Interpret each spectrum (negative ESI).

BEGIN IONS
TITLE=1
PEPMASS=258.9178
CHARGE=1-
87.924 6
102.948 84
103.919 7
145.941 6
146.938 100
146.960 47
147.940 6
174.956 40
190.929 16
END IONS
Likely inorganic or metal-containing ion. Elutes at 25.4 min. Energy setting: 30.

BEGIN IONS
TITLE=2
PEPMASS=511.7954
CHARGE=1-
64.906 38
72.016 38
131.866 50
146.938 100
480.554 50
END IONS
Likely inorganic or metal-containing ion. Elutes at 25.5 min. Energy setting: 30.

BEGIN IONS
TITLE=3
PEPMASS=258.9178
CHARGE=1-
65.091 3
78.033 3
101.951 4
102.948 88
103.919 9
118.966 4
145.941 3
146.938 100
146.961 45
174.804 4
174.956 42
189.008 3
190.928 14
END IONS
Likely inorganic or metal-containing ion. Elutes at 24.5 min. Energy setting: 30.

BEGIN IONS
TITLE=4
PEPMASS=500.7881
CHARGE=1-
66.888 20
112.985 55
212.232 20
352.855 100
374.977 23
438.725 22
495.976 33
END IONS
Likely inorganic or metal-containing ion. The spectrum may be mixed. Elutes at 24.5 min. Energy setting: 30.

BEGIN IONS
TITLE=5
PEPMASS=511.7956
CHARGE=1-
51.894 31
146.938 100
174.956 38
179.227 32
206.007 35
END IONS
Likely inorganic or metal-containing ion. Elutes at 24.8 min. Energy setting: 30.

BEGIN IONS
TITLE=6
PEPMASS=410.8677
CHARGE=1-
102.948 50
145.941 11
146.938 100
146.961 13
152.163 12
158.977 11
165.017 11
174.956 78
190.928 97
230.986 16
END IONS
Likely inorganic or metal-containing ion. Elutes at 25.0 min. Energy setting: 30.

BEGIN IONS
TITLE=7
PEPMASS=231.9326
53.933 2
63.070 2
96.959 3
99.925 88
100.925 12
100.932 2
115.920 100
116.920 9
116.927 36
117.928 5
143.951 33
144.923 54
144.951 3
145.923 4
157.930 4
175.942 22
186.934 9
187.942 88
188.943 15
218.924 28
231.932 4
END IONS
Likely inorganic or metal-containing ion. Elutes at 24.9 min. Energy setting: 30.

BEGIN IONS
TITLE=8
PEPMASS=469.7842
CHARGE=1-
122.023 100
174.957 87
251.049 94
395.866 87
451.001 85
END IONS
Likely inorganic or metal-containing ion. A better scan would help confirm this. The spectrum may be mixed. Elutes at 24.8 min. Energy setting: 30.

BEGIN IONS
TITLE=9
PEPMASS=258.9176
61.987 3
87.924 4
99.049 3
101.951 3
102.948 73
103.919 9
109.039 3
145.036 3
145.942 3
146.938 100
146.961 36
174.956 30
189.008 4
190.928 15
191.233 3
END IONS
Likely inorganic or metal-containing ion. Elutes at 25.1 min. Energy setting: 30.

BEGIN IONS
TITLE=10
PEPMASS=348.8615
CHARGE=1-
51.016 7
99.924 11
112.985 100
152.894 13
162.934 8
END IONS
Likely inorganic or metal-containing ion. Elutes at 24.3 min. Energy setting: 30.

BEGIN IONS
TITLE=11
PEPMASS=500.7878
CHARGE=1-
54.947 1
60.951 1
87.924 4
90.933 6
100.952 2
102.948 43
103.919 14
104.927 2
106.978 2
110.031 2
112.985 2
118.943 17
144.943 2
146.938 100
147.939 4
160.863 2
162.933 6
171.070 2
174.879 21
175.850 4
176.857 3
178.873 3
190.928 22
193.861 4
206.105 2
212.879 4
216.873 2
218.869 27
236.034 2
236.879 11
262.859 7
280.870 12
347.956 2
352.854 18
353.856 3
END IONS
Likely inorganic or metal-containing ion. Elutes at 25.2 min. Energy setting: 30.

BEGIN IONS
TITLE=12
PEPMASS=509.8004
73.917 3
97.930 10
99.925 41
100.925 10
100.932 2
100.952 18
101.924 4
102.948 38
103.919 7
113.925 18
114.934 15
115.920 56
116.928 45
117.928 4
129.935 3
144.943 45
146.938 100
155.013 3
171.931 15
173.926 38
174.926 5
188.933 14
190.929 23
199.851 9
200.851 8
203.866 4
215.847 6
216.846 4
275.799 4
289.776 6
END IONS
Likely inorganic or metal-containing ion. Elutes at 25.6 min. Energy setting: 30.

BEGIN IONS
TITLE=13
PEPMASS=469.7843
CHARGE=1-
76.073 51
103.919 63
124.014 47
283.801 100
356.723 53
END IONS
Likely inorganic or metal-containing ion. Elutes at 24.3 min. Energy setting: 30.

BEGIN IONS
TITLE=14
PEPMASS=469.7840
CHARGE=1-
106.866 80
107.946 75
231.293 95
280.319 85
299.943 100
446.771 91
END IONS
Likely inorganic or metal-containing ion. Elutes at 25.9 min. Energy setting: 30.

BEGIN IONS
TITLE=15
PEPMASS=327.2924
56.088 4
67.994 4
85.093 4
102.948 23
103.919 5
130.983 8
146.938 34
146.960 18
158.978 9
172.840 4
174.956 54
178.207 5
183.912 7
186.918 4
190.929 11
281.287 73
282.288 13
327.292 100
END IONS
Losses from the precursor: CH2O2 to 281.287. Tentative composition C20H39O3-. Elutes at 25.1 min. Energy setting: 30.

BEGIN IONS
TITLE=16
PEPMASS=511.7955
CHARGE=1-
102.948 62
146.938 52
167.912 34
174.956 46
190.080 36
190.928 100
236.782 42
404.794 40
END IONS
Likely inorganic or metal-containing ion. Elutes at 24.3 min. Energy setting: 30.

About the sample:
Source given for the study: Reticulitermes speratus
Acquired on: Q Exactive
Sample: tissue: King food; isolate: KF_MT548; organism: Reticulitermes speratus
